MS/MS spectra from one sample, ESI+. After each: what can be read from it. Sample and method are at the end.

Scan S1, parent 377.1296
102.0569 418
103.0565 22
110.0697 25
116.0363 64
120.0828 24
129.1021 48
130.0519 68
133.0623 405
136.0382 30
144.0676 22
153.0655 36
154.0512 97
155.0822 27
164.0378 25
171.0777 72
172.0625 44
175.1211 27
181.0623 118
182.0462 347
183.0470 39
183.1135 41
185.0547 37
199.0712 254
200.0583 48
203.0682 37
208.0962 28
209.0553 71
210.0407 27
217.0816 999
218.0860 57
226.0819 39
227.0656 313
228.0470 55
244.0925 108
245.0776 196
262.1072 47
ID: [M+H]+ of C13H20N4O9; a weak lead is Asp-Glu-Asn, NC(=O)CC(NC(=O)C(CCC(=O)O)NC(=O)C(N)CC(=O)O)C(=O)O or something close to it. Estimated probability 0.65. RT 1.7 min.
Structure candidates for C13H20N4O9 [M+H]+, most likely first: Asp-Glu-Asn, NC(=O)CC(NC(=O)C(CCC(=O)O)NC(=O)C(N)CC(=O)O)C(=O)O 65%; something else 35%
Peak formulas, by exact mass: 245.0776 = C9H13N2O6+; 244.0925 = C9H14N3O5+; 228.0470 = C4H10N3O8+; 227.0656 = C9H11N2O5+; 217.0816 = C8H13N2O5+; 209.0553 = C9H9N2O4+; 199.0712 = C8H11N2O4+; 183.1135 = C9H15N2O2+; 182.0462 = C8H8NO4+; 181.0623 = C8H9N2O3+; 171.0777 = C7H11N2O3+; 154.0512 = C7H8NO3+; 133.0623 = C4H9N2O3+; 129.1021 = C6H13N2O+

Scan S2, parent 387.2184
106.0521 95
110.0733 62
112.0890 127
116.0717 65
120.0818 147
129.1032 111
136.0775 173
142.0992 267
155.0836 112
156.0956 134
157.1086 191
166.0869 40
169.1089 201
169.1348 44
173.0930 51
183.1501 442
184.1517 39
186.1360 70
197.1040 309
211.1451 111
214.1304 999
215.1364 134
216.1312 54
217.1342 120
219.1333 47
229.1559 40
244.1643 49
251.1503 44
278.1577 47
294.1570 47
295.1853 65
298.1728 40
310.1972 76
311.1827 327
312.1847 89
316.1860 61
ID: Fragments with one fitting formula: 129.1032 C6H13N2O+, 120.0818 C8H10N+, 116.0717 C5H10NO2+. No formula scored well. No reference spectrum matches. RT 4.3 min.

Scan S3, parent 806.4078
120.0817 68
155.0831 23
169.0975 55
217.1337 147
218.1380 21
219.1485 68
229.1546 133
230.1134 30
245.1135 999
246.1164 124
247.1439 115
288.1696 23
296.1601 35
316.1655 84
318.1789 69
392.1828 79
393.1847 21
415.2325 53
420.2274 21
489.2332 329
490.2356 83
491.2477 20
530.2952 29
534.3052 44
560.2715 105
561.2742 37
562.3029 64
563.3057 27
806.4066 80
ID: [M+H]+ of C41H55N7O10; a weak lead is CC(NC(=O)C(NC(=O)C(N)Cc1ccccc1)C(C)C)C(=O)N1CCCC1C(=O)NC(Cc1ccccc1)C(=O)N1CCCC1C(=O)NC(CCC(=O)O)C(=O)O or something close to it. Estimated probability 0.60. RT 4.8 min.
Structure candidates for C41H55N7O10 [M+H]+, most likely first: CC(NC(=O)C(NC(=O)C(N)Cc1ccccc1)C(C)C)C(=O)N1CCCC1C(=O)NC(Cc1ccccc1)C(=O)N1CCCC1C(=O)NC(CCC(=O)O)C(=O)O 60%; something else 40%
Peak formulas, by exact mass: 806.4066 = precursor; 318.1789 = C12H24N5O5+; 316.1655 = C17H22N3O3+; 247.1439 = C14H19N2O2+; 229.1546 = C11H21N2O3+; 217.1337 = C13H17N2O+; 169.0975 = C8H13N2O2+; 120.0817 = C8H10N+

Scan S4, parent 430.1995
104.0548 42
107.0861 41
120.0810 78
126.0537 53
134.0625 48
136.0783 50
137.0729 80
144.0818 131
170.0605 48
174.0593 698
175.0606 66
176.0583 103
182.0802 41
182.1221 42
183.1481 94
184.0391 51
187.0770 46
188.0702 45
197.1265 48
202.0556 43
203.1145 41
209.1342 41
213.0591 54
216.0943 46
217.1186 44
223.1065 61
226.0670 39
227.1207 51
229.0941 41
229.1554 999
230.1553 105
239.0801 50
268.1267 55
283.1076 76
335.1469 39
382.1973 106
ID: Ion formula probably C19H32N3O6S+. Estimated probability 0.74. RT 6.3 min.
Peak formulas, by exact mass: 382.1973 = C18H28N3O6+ (loss of CH4S); 283.1076 = C16H15N2O3+; 230.1553 = C15H20NO+; 229.1554 = C11H21N2O3+; 227.1207 = C11H19N2OS+; 217.1186 = C9H17N2O4+; 213.0591 = C10H13O3S+; 209.1342 = C16H17+; 188.0702 = C11H10NO2+; 187.0770 = C12H11O2+; 176.0583 = C9H8N2O2+•; 174.0593 = C7H12NO2S+; 144.0818 = C10H10N+; 120.0810 = C8H10N+; 107.0861 = C8H11+

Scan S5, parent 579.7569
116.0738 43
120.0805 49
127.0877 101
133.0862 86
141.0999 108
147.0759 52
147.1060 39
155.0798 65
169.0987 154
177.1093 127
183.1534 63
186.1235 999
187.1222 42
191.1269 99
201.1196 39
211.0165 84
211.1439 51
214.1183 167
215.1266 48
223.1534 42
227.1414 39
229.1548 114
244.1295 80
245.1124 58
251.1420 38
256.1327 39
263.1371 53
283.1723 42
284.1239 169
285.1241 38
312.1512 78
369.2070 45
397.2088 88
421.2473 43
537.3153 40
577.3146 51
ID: Fragments with one fitting formula: 147.0759 C5H11N2O3+, 127.0877 C6H11N2O+. No formula scored well. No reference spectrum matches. RT 6.8 min.

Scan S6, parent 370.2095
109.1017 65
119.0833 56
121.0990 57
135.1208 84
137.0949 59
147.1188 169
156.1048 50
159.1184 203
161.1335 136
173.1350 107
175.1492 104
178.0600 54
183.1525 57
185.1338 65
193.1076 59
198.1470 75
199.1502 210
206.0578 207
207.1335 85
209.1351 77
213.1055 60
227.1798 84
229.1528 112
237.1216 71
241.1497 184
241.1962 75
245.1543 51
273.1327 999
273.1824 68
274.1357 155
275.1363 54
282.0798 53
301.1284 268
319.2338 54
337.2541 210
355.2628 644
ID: Fragments with one fitting formula: 161.1335 C12H17+, 159.1184 C12H15+, 109.1017 C8H13+. No formula scored well. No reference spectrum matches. RT 7.0 min.

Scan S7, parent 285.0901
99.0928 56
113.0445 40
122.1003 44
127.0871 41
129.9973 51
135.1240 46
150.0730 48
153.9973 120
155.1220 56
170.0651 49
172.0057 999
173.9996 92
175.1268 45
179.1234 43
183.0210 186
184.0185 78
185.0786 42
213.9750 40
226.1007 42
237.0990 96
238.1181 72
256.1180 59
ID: Likely formula C12H16N2O4S ([M+H]+, ion C12H17N2O4S+). Class: Carboxylic acids and derivatives. Estimated probability 0.86. RT 7.1 min.
Structure candidates for C12H16N2O4S [M+H]+, most likely first: CC(=O)c1nc(C(=O)NC(CC(C)C)C(=O)O)cs1 (in silico) 21%; something else 79%
Peak formulas, by exact mass: 172.0057 = C6H6NO3S+; 170.0651 = C8H12NOS+; 153.9973 = C6H4NO2S+; 129.9973 = C4H4NO2S+; 127.0871 = C6H11N2O+; 99.0928 = C5H11N2+

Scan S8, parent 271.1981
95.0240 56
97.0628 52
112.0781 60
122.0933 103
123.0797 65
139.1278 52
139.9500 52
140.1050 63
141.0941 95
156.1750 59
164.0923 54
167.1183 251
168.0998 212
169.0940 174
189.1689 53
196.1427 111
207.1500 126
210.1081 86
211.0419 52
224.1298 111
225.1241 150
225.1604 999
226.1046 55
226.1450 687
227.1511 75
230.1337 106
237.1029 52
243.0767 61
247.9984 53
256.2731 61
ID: Fragments with one fitting formula: 156.1750 C10H22N+. No formula scored well. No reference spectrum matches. RT 10.7 min.

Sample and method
Organism or sample type: Cutibacterium acnes
Mass spectrometer: maXis
Study design: Cutibacterium acnes and Staphylococcus aureus were grown alone and together in BHI liquid medium under anaerobic conditions for 3-5 days. Culture supernatants were extracted with XAD16 resin to compare the metabolites of monocultures and cocultures. Medium blanks, solvent blanks and a standard mix were also run.
Strain: KPA171202
Material: culture supernatant XAD16 extract
Medium: BHI liquid medium
Treatment: monoculture
Method: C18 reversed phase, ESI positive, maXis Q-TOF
Setting: anaerobic culture
Data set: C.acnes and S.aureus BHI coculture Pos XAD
